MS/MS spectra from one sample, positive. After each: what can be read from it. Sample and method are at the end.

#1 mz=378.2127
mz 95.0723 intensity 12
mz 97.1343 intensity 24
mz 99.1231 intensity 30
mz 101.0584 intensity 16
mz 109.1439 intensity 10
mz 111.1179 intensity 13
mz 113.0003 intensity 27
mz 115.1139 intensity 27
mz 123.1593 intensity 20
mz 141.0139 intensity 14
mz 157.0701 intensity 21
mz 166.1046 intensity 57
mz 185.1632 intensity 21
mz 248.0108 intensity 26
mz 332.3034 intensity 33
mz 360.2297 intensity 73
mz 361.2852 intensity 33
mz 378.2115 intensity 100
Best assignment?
Ion formula probably C17H32NO8+. This ion alone may not settle the call. Much of the strong signal is not assigned to this ion. RT 148 s.

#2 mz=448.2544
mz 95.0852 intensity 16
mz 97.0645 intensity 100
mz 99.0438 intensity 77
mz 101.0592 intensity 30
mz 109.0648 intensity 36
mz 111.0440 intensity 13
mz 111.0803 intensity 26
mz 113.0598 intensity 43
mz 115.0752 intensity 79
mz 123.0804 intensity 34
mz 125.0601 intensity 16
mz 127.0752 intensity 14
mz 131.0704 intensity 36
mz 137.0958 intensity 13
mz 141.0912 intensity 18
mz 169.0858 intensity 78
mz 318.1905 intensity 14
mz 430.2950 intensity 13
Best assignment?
Ion formula probably C21H38NO9+. Estimated probability 0.59. RT 149 s.
Annotated peaks: 95.0852 C7H11+; 97.0645 C6H9O+; 99.0438 C5H7O2+; 101.0592 C5H9O2+; 109.0648 C7H9O+; 111.0440 C6H7O2+; 111.0803 C7H11O+; 113.0598 C6H9O2+; 115.0752 C6H11O2+; 123.0804 C8H11O+; 125.0601 C7H9O2+; 127.0752 C7H11O2+; 131.0704 C6H11O3+; 137.0958 C9H13O+; 141.0912 C8H13O2+; 169.0858 C9H13O3+; 318.1905 C15H28NO6+

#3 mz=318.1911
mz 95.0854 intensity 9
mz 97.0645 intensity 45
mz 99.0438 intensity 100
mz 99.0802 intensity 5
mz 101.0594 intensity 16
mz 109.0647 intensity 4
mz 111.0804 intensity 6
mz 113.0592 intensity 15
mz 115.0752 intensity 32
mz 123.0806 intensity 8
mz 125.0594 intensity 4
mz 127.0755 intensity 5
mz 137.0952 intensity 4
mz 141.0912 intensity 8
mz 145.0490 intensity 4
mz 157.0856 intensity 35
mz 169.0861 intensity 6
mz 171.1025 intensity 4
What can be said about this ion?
Ion C15H28NO6+, likely [M+NH4]+ of C15H24O6; structure open. Estimated probability 0.87. RT 151 s.
Possible structures for C15H24O6 [M+NH4]+ (probability): CC=COC1C(C2COC(C)(C)O2)OC2OC(C)(C)OC21 (0.11); none of these (0.89)
Annotated peaks: 95.0854 C7H11+; 97.0645 C6H9O+; 99.0438 C5H7O2+; 99.0802 C6H11O+; 101.0594 C5H9O2+; 111.0804 C7H11O+; 113.0592 C6H9O2+; 115.0752 C6H11O2+; 123.0806 C8H11O+; 127.0755 C7H11O2+; 137.0952 C9H13O+; 141.0912 C8H13O2+; 145.0490 C6H9O4+; 157.0856 C8H13O3+; 169.0861 C9H13O3+

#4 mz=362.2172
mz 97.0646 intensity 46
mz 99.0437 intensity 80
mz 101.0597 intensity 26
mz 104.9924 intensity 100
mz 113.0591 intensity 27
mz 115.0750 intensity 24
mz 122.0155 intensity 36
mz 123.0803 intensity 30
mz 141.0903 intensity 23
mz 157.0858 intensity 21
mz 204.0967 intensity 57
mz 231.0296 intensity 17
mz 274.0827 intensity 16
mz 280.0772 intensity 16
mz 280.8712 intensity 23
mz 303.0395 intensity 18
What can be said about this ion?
Ion C17H32NO7+, likely [M+NH4]+ of C17H28O7; structure open. This scan alone may not settle the call. Estimated probability 0.75. RT 158 s.
Annotated peaks: 97.0646 C6H9O+; 99.0437 C5H7O2+; 101.0597 C5H9O2+; 113.0591 C6H9O2+; 115.0750 C6H11O2+; 123.0803 C8H11O+; 141.0903 C8H13O2+; 157.0858 C8H13O3+

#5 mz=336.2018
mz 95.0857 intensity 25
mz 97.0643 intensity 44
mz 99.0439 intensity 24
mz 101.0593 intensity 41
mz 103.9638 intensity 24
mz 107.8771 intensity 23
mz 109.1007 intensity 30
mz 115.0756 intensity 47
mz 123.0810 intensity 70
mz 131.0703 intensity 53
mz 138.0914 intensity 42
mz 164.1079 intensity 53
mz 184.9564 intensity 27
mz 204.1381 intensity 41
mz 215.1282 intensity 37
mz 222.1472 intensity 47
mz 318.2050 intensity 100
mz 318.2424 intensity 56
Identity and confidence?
Ion formula probably C15H30NO7+. This ion alone may not settle the call. Estimated probability 0.84. RT 140 s.
Annotated peaks: 95.0857 C7H11+; 97.0643 C6H9O+; 99.0439 C5H7O2+; 101.0593 C5H9O2+; 109.1007 C8H13+; 115.0756 C6H11O2+; 123.0810 C8H11O+; 131.0703 C6H11O3+; 138.0914 C8H12NO+; 164.1079 C10H14NO+; 204.1381 C13H18NO+; 215.1282 C11H19O4+

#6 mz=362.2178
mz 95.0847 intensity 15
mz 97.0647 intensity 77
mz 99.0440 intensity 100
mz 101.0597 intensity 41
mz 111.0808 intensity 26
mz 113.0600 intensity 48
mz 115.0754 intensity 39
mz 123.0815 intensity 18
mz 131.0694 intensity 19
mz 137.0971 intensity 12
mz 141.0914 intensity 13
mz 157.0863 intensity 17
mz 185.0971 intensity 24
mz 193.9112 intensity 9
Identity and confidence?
Ion C17H32NO7+, likely [M+NH4]+ of C17H28O7; structure open. Estimated probability 0.79. RT 148 s.
Annotated peaks: 95.0847 C7H11+; 97.0647 C6H9O+; 99.0440 C5H7O2+; 101.0597 C5H9O2+; 111.0808 C7H11O+; 113.0600 C6H9O2+; 115.0754 C6H11O2+; 131.0694 C6H11O3+; 137.0971 C9H13O+; 141.0914 C8H13O2+; 157.0863 C8H13O3+; 185.0971 C13H13O+

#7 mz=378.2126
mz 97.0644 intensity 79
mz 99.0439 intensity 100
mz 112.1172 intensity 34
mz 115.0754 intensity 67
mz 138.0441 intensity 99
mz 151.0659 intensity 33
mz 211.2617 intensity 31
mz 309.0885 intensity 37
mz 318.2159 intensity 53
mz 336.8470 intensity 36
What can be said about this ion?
Ion formula probably C17H32NO8+. This ion alone may not settle the call. RT 157 s.

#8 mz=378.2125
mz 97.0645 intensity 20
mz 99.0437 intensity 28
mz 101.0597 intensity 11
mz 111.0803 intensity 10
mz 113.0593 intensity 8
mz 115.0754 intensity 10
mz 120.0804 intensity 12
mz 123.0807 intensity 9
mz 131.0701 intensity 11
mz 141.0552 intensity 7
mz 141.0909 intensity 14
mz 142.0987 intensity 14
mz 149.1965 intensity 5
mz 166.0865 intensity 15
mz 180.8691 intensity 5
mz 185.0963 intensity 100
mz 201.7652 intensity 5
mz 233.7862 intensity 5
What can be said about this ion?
Ion formula probably C17H32NO8+. The call may need more than this one scan. Estimated probability 0.60. RT 138 s.
Annotated peaks: 97.0645 C6H9O+; 99.0437 C5H7O2+; 101.0597 C5H9O2+; 111.0803 C7H11O+; 113.0593 C6H9O2+; 115.0754 C6H11O2+; 123.0807 C8H11O+; 131.0701 C6H11O3+; 141.0552 C7H9O3+; 141.0909 C8H13O2+; 166.0865 C9H12NO2+; 185.0963 C13H13O+

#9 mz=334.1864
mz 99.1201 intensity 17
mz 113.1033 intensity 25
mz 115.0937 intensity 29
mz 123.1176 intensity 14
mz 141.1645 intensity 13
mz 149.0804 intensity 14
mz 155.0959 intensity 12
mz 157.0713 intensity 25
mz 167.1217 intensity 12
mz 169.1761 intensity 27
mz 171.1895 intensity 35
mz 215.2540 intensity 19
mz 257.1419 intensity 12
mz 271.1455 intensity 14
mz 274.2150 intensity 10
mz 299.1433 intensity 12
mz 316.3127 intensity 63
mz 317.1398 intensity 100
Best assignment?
Composition C15H28NO7+; not identified further. This scan alone may not settle the call. RT 151 s.

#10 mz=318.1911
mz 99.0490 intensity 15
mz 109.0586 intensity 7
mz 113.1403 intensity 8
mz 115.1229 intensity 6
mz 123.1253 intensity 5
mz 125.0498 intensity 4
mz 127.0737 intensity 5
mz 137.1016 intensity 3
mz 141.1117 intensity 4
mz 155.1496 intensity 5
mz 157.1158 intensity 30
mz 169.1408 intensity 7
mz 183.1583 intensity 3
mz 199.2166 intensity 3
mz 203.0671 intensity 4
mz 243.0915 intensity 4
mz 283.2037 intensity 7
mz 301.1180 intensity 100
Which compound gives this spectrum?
Composition C15H28NO6+; not identified further. This scan alone may not settle the call. Much of the strong signal is not assigned to this ion. RT 152 s.

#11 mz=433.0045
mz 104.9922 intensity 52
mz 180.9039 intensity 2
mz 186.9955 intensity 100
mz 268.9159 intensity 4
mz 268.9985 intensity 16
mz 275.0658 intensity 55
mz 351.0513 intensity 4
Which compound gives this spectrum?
Probably not a sample metabolite as such: salt cluster ion, C10H15O10Na6+. Estimated probability 0.87. RT 162 s.

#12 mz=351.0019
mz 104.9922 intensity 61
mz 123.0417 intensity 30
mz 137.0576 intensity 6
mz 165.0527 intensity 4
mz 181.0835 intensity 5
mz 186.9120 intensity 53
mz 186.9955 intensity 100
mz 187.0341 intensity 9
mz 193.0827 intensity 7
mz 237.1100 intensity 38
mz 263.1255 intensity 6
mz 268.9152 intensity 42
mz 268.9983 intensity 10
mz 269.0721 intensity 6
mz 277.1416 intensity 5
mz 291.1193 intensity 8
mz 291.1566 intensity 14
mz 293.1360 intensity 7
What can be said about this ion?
Probably not a sample metabolite as such: salt cluster ion, C8H12O8Na5+. This scan alone may not settle the call. Estimated probability 0.85. RT 161 s.

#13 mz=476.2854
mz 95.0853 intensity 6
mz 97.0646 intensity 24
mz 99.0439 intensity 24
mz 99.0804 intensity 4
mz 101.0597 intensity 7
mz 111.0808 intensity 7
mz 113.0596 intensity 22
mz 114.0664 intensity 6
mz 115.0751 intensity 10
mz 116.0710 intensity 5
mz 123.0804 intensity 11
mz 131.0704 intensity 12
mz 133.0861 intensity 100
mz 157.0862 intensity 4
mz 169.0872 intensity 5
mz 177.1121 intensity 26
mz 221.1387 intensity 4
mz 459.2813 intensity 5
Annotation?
Ion formula probably C23H42NO9+. Estimated probability 0.75. RT 146 s.
Annotated peaks: 95.0853 C7H11+; 97.0646 C6H9O+; 99.0439 C5H7O2+; 101.0597 C5H9O2+; 111.0808 C7H11O+; 113.0596 C6H9O2+; 115.0751 C6H11O2+; 123.0804 C8H11O+; 131.0704 C6H11O3+; 133.0861 C6H13O3+; 157.0862 C8H13O3+; 177.1121 C8H17O4+

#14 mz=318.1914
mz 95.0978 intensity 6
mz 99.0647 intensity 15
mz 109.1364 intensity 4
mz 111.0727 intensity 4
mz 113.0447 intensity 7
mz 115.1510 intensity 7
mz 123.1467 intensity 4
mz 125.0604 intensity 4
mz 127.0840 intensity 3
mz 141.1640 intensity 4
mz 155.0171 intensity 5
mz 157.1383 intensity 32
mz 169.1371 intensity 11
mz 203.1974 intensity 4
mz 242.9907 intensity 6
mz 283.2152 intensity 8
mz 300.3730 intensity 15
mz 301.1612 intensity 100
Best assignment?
Composition C15H28NO6+; not identified further. This scan alone may not settle the call. RT 142 s.

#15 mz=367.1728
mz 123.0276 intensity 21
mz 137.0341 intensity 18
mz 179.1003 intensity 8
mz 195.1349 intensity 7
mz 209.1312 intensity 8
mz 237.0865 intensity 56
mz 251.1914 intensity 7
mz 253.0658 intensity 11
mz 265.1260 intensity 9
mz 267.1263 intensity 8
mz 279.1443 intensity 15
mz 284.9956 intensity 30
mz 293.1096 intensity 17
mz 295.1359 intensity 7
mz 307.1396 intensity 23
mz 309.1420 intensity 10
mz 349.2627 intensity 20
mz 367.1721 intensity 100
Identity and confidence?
Ion formula probably C17H28NaO7+. This scan alone may not settle the call. RT 159 s.

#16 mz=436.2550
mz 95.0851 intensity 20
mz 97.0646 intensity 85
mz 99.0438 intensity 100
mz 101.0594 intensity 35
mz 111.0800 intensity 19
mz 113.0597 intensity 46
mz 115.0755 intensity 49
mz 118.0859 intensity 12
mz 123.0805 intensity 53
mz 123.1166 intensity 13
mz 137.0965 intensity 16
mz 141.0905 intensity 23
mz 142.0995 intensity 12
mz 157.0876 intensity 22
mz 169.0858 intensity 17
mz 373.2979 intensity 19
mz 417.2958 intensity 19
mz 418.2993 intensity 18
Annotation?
By mass alone: 137.0965 C9H13O+, 123.1166 C9H15+, 123.0805 C8H11O+, 118.0859 C5H12NO2+, 115.0755 C6H11O2+, 113.0597 C6H9O2+, 111.0800 C7H11O+, 101.0594 C5H9O2+, 99.0438 C5H7O2+, 97.0646 C6H9O+, 95.0851 C7H11+. Candidate ion formulas, none certain: C20H38NO9+ (76% of fragment height). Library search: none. RT 146 s.

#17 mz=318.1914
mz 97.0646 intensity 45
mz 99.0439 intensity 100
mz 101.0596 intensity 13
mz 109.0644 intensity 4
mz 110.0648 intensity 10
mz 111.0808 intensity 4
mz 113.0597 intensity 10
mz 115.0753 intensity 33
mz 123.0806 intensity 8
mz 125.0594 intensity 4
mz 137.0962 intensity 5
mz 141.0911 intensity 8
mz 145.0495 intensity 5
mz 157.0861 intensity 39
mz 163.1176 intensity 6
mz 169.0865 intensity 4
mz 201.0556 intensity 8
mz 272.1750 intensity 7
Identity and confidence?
Ion C15H28NO6+, likely [M+NH4]+ of C15H24O6; structure open. Estimated probability 0.86. RT 142 s.
Possible structures for C15H24O6 [M+NH4]+ (probability): CC=COC1C(C2COC(C)(C)O2)OC2OC(C)(C)OC21 (0.11); none of these (0.89)
Annotated peaks: 97.0646 C6H9O+; 99.0439 C5H7O2+; 101.0596 C5H9O2+; 109.0644 C7H9O+; 111.0808 C7H11O+; 113.0597 C6H9O2+; 115.0753 C6H11O2+; 123.0806 C8H11O+; 125.0594 C7H9O2+; 137.0962 C9H13O+; 141.0911 C8H13O2+; 145.0495 C6H9O4+; 157.0861 C8H13O3+; 169.0865 C9H13O3+

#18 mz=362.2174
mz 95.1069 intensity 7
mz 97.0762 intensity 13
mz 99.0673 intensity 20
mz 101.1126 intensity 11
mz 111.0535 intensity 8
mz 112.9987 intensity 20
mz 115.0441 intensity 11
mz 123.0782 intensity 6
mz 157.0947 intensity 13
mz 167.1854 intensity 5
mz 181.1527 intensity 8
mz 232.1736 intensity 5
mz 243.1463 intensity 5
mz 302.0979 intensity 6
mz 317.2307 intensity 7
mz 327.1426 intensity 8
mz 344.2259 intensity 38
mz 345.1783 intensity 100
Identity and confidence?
Composition C17H32NO7+; not identified further. This scan alone may not settle the call. RT 139 s.

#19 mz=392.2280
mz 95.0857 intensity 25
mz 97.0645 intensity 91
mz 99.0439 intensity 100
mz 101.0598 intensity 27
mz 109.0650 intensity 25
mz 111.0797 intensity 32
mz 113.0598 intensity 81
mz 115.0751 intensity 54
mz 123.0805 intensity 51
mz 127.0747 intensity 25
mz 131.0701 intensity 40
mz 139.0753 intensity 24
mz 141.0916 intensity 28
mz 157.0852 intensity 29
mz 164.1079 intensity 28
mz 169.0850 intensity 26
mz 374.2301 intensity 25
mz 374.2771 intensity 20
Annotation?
Ion formula probably C18H34NO8+. Estimated probability 0.64. RT 143 s.
Annotated peaks: 95.0857 C7H11+; 97.0645 C6H9O+; 99.0439 C5H7O2+; 101.0598 C5H9O2+; 109.0650 C7H9O+; 111.0797 C7H11O+; 113.0598 C6H9O2+; 115.0751 C6H11O2+; 123.0805 C8H11O+; 127.0747 C7H11O2+; 131.0701 C6H11O3+; 139.0753 C8H11O2+; 141.0916 C8H13O2+; 157.0852 C8H13O3+; 164.1079 C10H14NO+; 169.0850 C9H13O3+

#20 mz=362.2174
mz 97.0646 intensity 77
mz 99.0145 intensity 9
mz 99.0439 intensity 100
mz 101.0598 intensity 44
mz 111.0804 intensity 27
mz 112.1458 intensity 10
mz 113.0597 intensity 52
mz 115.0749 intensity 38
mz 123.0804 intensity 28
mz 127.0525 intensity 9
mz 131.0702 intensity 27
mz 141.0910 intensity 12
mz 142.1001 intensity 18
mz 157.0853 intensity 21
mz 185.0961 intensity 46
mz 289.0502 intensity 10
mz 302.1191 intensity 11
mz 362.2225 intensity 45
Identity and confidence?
Ion C17H32NO7+, likely [M+NH4]+ of C17H28O7; structure open. Estimated probability 0.77. RT 139 s.
Annotated peaks: 97.0646 C6H9O+; 99.0439 C5H7O2+; 101.0598 C5H9O2+; 111.0804 C7H11O+; 113.0597 C6H9O2+; 115.0749 C6H11O2+; 123.0804 C8H11O+; 131.0702 C6H11O3+; 141.0910 C8H13O2+; 157.0853 C8H13O3+; 185.0961 C13H13O+

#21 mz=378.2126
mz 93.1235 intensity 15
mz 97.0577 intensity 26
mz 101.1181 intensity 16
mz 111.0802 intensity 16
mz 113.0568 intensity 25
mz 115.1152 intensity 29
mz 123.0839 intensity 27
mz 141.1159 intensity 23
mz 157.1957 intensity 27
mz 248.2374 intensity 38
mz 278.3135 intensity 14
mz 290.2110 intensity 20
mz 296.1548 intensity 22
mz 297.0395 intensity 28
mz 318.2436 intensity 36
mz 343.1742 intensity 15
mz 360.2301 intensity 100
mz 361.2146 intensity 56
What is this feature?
By mass alone: 157.1957 C11H25+, 111.0802 C7H11O+. No formula scored well. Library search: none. RT 157 s.

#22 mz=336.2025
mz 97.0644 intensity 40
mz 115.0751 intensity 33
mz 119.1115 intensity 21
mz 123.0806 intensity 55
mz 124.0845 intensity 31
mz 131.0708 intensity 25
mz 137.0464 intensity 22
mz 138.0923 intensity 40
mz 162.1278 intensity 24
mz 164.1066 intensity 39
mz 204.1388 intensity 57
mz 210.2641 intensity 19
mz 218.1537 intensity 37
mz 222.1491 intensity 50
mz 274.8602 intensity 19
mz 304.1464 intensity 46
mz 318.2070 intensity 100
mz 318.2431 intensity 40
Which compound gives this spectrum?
By mass alone: 131.0708 C6H11O3+, 123.0806 C8H11O+, 115.0751 C6H11O2+, 97.0644 C6H9O+. No formula scored well. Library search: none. RT 149 s.

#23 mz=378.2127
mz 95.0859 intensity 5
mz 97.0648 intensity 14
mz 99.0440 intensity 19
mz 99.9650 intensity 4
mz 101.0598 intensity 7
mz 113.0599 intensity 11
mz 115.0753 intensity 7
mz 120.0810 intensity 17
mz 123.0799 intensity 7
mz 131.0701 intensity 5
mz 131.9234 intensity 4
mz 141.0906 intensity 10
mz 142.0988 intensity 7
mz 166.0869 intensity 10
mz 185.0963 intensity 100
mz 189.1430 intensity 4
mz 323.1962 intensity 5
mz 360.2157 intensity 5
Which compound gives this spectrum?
Ion formula probably C17H32NO8+. This ion alone may not settle the call. Estimated probability 0.56. RT 148 s.
Annotated peaks: 95.0859 C7H11+; 97.0648 C6H9O+; 99.0440 C5H7O2+; 101.0598 C5H9O2+; 113.0599 C6H9O2+; 115.0753 C6H11O2+; 123.0799 C8H11O+; 131.0701 C6H11O3+; 141.0906 C8H13O2+; 166.0869 C9H12NO2+; 185.0963 C13H13O+

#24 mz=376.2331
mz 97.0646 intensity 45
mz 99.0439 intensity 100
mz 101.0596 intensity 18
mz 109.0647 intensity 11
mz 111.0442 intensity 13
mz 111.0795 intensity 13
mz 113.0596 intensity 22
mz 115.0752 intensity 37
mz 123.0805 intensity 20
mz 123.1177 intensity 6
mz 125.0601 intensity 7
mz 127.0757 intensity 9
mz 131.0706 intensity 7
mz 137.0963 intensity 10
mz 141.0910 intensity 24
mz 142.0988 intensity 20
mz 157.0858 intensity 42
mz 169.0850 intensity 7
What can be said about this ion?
Candidate ion formulas, none certain: C18H34NO7+ (87% of fragment height). Under C18H34NO7+: main product ions: 169.0850 C9H13O3+, 157.0858 C8H13O3+, 141.0910 C8H13O2+, 137.0963 C9H13O+, 131.0706 C6H11O3+, 127.0757 C7H11O2+, 125.0601 C7H9O2+, 123.1177 C9H15+, 123.0805 C8H11O+, 115.0752 C6H11O2+, 113.0596 C6H9O2+, 111.0442 C6H7O2+, 109.0647 C7H9O+, 101.0596 C5H9O2+, 99.0439 C5H7O2+, 97.0646 C6H9O+. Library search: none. RT 143 s.

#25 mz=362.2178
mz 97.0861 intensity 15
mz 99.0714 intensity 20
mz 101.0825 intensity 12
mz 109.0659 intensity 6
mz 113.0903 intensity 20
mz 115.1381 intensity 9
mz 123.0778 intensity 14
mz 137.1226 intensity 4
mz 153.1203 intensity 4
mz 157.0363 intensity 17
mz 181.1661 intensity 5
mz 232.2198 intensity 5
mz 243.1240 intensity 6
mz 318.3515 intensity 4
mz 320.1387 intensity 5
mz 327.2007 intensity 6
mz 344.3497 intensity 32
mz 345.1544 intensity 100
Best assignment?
Composition C17H32NO7+; not identified further. This scan alone may not settle the call. Much of the strong signal is not assigned to this ion. RT 149 s.

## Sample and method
Organism: Homo sapiens
Acquired on: LTQ Velos ETD
Material: blood plasma
Clinical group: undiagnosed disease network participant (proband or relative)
Method: LC-MS/MS lipidomics positive mode
Data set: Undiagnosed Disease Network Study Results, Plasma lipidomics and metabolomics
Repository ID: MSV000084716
